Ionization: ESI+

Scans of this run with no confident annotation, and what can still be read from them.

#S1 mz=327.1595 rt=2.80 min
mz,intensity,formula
109.063,41,
131.046,42,
133.065,263,C9H9O+
137.059,999,C8H9O2+
138.062,60,
145.063,43,
151.074,111,C9H11O2+
157.066,43,
163.076,489,C10H11O2+
164.078,63,
175.074,44,C11H11O2+
203.113,59,
263.109,56,
295.134,277,
296.134,86,
325.158,65,
325.198,190,
327.159,560,precursor
Ion formula C20H23O4+; adduct and structure open. A better scan would help confirm this.
Structure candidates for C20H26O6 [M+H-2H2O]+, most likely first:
- Secoisolariciresinol, COc1cc(CC(CO)C(CO)Cc2ccc(O)c(OC)c2)ccc1O, p=0.24
- not listed, p=0.76

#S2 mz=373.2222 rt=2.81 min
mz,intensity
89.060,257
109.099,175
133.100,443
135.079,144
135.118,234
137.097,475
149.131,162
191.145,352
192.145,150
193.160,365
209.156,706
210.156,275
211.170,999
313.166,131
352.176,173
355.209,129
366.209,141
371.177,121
Ion formula C19H33O7+; adduct and structure open. A better scan would help confirm this.

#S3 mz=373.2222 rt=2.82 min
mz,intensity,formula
89.060,121,C4H9O2+
107.085,94,C8H11+
109.102,58,C8H13+
121.103,58,
133.100,999,C10H13+
134.098,76,
135.078,115,
137.096,582,C9H13O+
138.098,80,
149.131,329,
150.134,59,
165.126,62,C11H17O+
173.133,54,C13H17+
191.143,627,C13H19O+
192.146,161,
209.154,710,C13H21O2+
210.157,120,
211.167,161,
C19H33O7+; most likely C19H32O7 as [M+H]+. No structure assigned. A better scan would help confirm this.

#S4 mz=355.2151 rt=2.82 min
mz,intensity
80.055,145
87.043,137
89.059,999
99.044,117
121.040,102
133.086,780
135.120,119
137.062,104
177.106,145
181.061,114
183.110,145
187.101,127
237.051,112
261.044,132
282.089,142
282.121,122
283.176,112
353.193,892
Small ions: 133.086 C6H13O3+, 99.044 C5H7O2+, 89.059 C4H9O2+. Commonly read as 133.086 (polyethylene glycol unit), 89.059 (polyethylene glycol unit), though other structures fit.

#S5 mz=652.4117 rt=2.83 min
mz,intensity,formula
87.044,20,C4H7O2+
89.059,201,C4H9O2+ (*CCOCCO)
131.069,16,
133.085,181,C6H13O3+ (*CCOCCOCCO)
134.089,10,
151.037,12,
177.111,78,C8H17O4+ (*CCOCCOCCOCCO)
178.116,17,
221.137,17,C10H21O5+ (*CCOCCOCCOCCOCCO)
309.192,18,
353.218,11,
393.187,24,
397.239,16,
591.360,21,
635.386,346,C28H59O15+ (loss of NH3)
636.386,123,
637.392,30,
652.412,999,precursor
[M+NH4]+ of C28H58O15, probably HO-PEG14-OH, OCCOCCOCCOCCOCCOCCOCCOCCOCCOCCOCCOCCOCCOCCO. A better scan would help confirm this.
Structure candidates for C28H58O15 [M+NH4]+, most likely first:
- HO-PEG14-OH, OCCOCCOCCOCCOCCOCCOCCOCCOCCOCCOCCOCCOCCOCCO, p=0.78
- not listed, p=0.22

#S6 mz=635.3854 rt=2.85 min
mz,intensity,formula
87.045,46,
89.059,400,C4H9O2+
131.069,29,
133.085,357,C6H13O3+
175.095,61,C8H15O4+
177.111,351,C8H17O4+
178.115,31,
181.052,30,
221.140,128,
265.164,90,C12H25O6+
266.167,30,
309.189,40,C14H29O7+
353.216,49,C16H33O8+
397.247,33,
441.265,29,
547.332,40,C24H51O13+ (loss of C4H8O2)
591.348,29,
635.386,999,precursor
[M+H]+ of C28H58O15; best candidate, uncertain: HO-PEG14-OH, OCCOCCOCCOCCOCCOCCOCCOCCOCCOCCOCCOCCOCCOCCO.
Structure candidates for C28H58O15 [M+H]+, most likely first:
- HO-PEG14-OH, OCCOCCOCCOCCOCCOCCOCCOCCOCCOCCOCCOCCOCCOCCO, p=0.66
- not listed, p=0.34

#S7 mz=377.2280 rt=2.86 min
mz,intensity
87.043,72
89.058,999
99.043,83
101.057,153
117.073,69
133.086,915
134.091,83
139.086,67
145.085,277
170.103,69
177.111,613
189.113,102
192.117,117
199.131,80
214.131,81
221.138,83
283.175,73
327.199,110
Small ions: 170.103 C6H12N5O+, 139.086 C7H11N2O+, 133.086 C6H13O3+, 87.043 C4H7O2+. Commonly read as 133.086 (polyethylene glycol unit), though other structures fit.

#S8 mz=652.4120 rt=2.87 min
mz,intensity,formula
87.043,32,C4H7O2+
89.058,124,
103.039,39,C4H7O3+
133.085,228,C6H13O3+ (*CCOCCOCCO)
137.057,29,
175.097,27,
177.112,139,C8H17O4+ (*CCOCCOCCOCCO)
181.049,48,C9H9O4+
221.134,53,
265.162,36,
307.153,33,C17H23O5+
365.190,31,
367.209,44,
595.321,43,
635.384,360,C28H59O15+ (loss of NH3)
636.389,140,
649.369,29,
652.410,999,precursor
[M+NH4]+ of C28H58O15, probably HO-PEG14-OH, OCCOCCOCCOCCOCCOCCOCCOCCOCCOCCOCCOCCOCCOCCO. Likely class: Organooxygen compounds.
Structure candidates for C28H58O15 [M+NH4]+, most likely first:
- HO-PEG14-OH, OCCOCCOCCOCCOCCOCCOCCOCCOCCOCCOCCOCCOCCOCCO, p=0.73
- not listed, p=0.27

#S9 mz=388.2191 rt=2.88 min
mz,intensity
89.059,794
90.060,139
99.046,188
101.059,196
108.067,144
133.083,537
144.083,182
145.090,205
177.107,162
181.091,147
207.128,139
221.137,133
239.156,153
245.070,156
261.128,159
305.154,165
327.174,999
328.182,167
Small ions: 101.059 C5H9O2+, 89.059 C4H9O2+. Commonly read as 89.059 (polyethylene glycol unit), though other structures fit.

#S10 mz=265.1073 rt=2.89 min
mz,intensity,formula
117.068,74,
143.101,59,
145.064,262,C10H9O+
156.055,75,
159.081,73,C11H11O+
173.060,549,
174.062,88,
190.060,253,
202.064,84,
203.068,94,
205.086,999,C12H13O3+ (loss of C2H4O2)
206.089,218,
209.114,177,
217.086,354,C13H13O3+ (loss of CH4O2)
218.087,166,
223.095,115,C12H15O4+ (loss of C2H2O)
235.099,170,
247.132,54,
Ion formula C14H17O5+; adduct and structure open. A better scan would help confirm this.

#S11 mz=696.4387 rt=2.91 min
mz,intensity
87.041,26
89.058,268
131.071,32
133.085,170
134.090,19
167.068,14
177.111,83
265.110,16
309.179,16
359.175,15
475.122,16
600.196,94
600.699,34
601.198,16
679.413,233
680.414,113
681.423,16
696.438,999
Best ion formula, uncertain: C30H66NO16+. A better scan would help confirm this.

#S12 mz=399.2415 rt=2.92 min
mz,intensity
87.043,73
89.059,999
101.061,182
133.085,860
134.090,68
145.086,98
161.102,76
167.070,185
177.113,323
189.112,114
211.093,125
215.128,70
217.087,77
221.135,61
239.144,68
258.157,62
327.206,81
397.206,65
Small ions: 167.070 C9H11O3+, 145.086 C7H13O3+, 89.059 C4H9O2+, 87.043 C4H7O2+. Commonly read as 89.059 (polyethylene glycol unit), though other structures fit.

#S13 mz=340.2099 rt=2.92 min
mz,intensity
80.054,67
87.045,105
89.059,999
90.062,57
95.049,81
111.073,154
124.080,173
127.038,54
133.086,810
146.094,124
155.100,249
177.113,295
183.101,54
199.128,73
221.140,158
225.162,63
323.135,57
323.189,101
Small ions: 133.086 C6H13O3+, 89.059 C4H9O2+. Commonly read as 133.086 (polyethylene glycol unit), 89.059 (polyethylene glycol unit), though other structures fit.

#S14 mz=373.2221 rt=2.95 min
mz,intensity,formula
83.048,26,
95.085,28,
109.100,157,C8H13+
119.085,68,C9H11+
123.080,32,
123.117,45,C9H15+
133.098,52,
135.116,232,C10H15+
136.121,28,
137.095,68,C9H13O+
149.134,44,
151.147,56,C11H19+
175.148,125,C13H19+
179.071,34,
193.159,271,C13H21O+
209.151,25,
211.169,999,C13H23O2+
212.171,106,
Tentatively CC1=C(CCC(C)OC2OC(CO)C(O)C(O)C2O)C(C)(C)CC(=O)C1 or a related isomer (C19H32O7, [M+H]+). Likely class: Fatty Acyls.
Structure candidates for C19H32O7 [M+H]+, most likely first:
- CC1=C(CCC(C)OC2OC(CO)C(O)C(O)C2O)C(C)(C)CC(=O)C1, p=0.56
- not listed, p=0.44

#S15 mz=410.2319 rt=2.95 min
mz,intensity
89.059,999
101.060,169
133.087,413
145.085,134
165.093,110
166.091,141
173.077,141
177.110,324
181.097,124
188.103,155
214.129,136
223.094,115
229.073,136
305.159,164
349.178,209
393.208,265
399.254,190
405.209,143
Small ions: 101.060 C5H9O2+, 89.059 C4H9O2+. Commonly read as 89.059 (polyethylene glycol unit), though other structures fit.

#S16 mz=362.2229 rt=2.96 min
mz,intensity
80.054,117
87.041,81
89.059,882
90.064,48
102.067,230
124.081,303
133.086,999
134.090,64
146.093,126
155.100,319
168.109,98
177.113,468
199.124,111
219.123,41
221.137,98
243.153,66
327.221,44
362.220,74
Small ions: 133.086 C6H13O3+, 89.059 C4H9O2+. Commonly read as 133.086 (polyethylene glycol unit), 89.059 (polyethylene glycol unit), though other structures fit.

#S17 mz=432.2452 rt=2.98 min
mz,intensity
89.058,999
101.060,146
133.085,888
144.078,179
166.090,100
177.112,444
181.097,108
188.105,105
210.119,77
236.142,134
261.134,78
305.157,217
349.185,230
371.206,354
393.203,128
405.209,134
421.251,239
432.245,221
Small ions: 101.060 C5H9O2+.

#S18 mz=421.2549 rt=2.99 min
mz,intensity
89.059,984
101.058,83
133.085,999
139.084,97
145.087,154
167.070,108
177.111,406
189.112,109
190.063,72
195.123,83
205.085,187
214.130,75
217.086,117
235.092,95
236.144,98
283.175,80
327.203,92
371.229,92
Small ions: 167.070 C9H11O3+, 89.059 C4H9O2+. Commonly read as 89.059 (polyethylene glycol unit), though other structures fit. Candidate ion formulas, none certain: C19H37N2O8+ (70% of fragment height).

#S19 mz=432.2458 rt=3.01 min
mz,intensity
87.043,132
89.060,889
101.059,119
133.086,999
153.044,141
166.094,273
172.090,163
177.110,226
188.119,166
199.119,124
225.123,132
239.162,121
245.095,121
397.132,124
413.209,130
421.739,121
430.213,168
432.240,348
Small ions: 133.086 C6H13O3+, 89.060 C4H9O2+. Commonly read as 133.086 (polyethylene glycol unit), 89.060 (polyethylene glycol unit), though other structures fit.

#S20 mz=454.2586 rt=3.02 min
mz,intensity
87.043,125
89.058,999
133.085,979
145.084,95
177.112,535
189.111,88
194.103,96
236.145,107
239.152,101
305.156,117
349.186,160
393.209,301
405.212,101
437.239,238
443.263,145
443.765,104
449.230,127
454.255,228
Small ions: 133.085 C6H13O3+. Commonly read as 133.085 (polyethylene glycol unit), though other structures fit.

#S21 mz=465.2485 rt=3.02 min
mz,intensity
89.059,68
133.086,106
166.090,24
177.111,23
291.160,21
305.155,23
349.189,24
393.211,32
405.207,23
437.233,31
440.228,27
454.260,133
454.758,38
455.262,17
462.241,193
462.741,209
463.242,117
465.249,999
Small ions: 133.086 C6H13O3+, 89.059 C4H9O2+. Commonly read as 133.086 (polyethylene glycol unit), 89.059 (polyethylene glycol unit), though other structures fit.

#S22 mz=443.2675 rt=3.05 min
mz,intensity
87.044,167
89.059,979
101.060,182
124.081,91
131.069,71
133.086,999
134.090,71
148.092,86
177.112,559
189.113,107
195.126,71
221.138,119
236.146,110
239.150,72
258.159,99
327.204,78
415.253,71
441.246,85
Small ions: 133.086 C6H13O3+, 101.060 C5H9O2+, 89.059 C4H9O2+, 87.044 C4H7O2+. Commonly read as 133.086 (polyethylene glycol unit), 89.059 (polyethylene glycol unit), though other structures fit.

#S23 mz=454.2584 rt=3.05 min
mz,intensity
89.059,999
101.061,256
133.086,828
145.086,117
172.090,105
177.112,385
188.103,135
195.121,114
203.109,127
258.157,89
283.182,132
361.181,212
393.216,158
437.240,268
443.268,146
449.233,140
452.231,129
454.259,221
Small ions: 133.086 C6H13O3+, 89.059 C4H9O2+. Commonly read as 133.086 (polyethylene glycol unit), 89.059 (polyethylene glycol unit), though other structures fit.

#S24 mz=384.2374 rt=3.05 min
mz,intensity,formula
80.053,161,
89.059,853,C4H9O2+
90.064,96,
102.067,452,
103.073,109,
117.097,99,
124.081,307,
125.096,136,C8H13O+
133.086,999,C6H13O3+
155.099,490,
177.112,326,C8H17O4+
181.050,148,
199.133,129,C11H19O3+
221.140,213,C13H19NO2+•
243.149,139,
250.155,111,C15H22O3+•
331.191,106,
347.116,124,
Best ion formula, uncertain: C20H34NO6+. A better scan would help confirm this.

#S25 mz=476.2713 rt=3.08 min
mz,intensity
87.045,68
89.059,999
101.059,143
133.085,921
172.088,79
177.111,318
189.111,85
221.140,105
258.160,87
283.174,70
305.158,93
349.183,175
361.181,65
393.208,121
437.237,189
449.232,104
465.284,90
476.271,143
Small ions: 133.085 C6H13O3+, 89.059 C4H9O2+. Commonly read as 133.085 (polyethylene glycol unit), 89.059 (polyethylene glycol unit), though other structures fit.
